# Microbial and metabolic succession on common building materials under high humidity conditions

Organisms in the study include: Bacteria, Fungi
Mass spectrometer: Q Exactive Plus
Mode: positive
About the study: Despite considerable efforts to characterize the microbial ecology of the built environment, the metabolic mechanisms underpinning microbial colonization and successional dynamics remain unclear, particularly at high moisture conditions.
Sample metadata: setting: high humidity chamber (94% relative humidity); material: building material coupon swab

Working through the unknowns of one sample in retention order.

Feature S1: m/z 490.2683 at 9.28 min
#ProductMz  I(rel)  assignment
418.212  999  C25H28N3O3+ loss of C4H8O
321.194  279  C21H25N2O+ loss of C8H11NO3
332.138  237  C20H18N3O2+ loss of C9H18O2
350.149  224  C20H20N3O3+ loss of C9H16O
346.153  183  C21H20N3O2+ loss of C8H16O2
419.216  100
403.188  84
400.200  84  C25H26N3O2+ loss of C4H10O2
333.143  77
100.112  57  C6H14N+
334.156  51  C20H20N3O2+ loss of C9H16O2
197.015  49
347.976  46
-> Tentative composition C29H36N3O4+. Confidence 0.58.

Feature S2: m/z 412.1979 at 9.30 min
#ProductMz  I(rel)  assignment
412.198  999  precursor
109.101  208  C8H13+
198.128  185  C14H16N+
95.086  159  C7H11+
110.105  135
270.123  113
283.187  112
123.117  112  C9H15+
81.070  111  C6H9+
150.136  110
193.186  60
192.183  60
149.132  53  C11H17+
107.086  53  C8H11+
69.070  53  C5H9+
266.189  53
191.178  53  C14H23+
164.150  50
96.089  49
218.198  47
93.070  47  C7H9+
338.185  45
82.074  41
124.120  40
135.116  39  C10H15+
138.136  35
209.253  34
199.130  32
-> Ion C24H27N3NaO2+, likely [M+Na]+ of C24H27N3O2; structure open. Another ion of the same compound would help confirm this. Confidence 0.84.

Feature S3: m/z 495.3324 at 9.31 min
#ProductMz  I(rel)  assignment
354.179  999  C20H24N3O3+ loss of C9H19N
282.184  657  C19H24NO+
422.243  535  C25H32N3O3+ loss of C4H11N
338.184  480  C20H24N3O2+ loss of C9H19NO
350.247  470  C24H32NO+ loss of C5H11N3O2
214.122  392  C14H16NO+
406.248  353  C25H32N3O2+ loss of C4H11NO
184.073  178  C7H10N3O3+
264.174  165  C19H22N+
336.169  159  C20H22N3O2+ loss of C9H21NO
355.182  145
324.169  142  C19H22N3O2+ loss of C10H21NO
295.191  137  C18H23N4+
69.070  129  C5H9+
392.232  128  C24H30N3O2+ loss of C5H13NO
350.185  119  C21H24N3O2+ loss of C8H19NO
210.127  108  C15H16N+
423.246  107
294.184  102
196.112  98  C14H14N+
278.189  98  C20H24N+
104.107  90  C5H14NO+
270.122  83  C15H16N3O2+
283.188  79
339.189  74
282.122  74  C16H16N3O2+
332.235  73  C24H30N+ loss of C5H13N3O3
279.197  71
-> Tentatively 29-hydroxyechinulin, C=CC(C)(C)c1[nH]c2c(CC=C(C)CO)cc(CC=C(C)C)cc2c1CC1NC(=O)C(C)NC1=O or a related isomer (C29H39N3O3, [M+NH4]+). Confidence 0.51.
Candidates for C29H39N3O3 [M+NH4]+, with the chance of each: 29-hydroxyechinulin, C=CC(C)(C)c1[nH]c2c(CC=C(C)CO)cc(CC=C(C)C)cc2c1CC1NC(=O)C(C)NC1=O 11% | something else 89%
